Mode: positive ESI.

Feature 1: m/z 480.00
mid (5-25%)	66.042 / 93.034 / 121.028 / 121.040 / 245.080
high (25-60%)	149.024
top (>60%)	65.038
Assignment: Small ions: 93.034 C6H5O+, 65.038 C5H5+. Retention 11.4 min.

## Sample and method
Species named by the depositors: Water
Sample: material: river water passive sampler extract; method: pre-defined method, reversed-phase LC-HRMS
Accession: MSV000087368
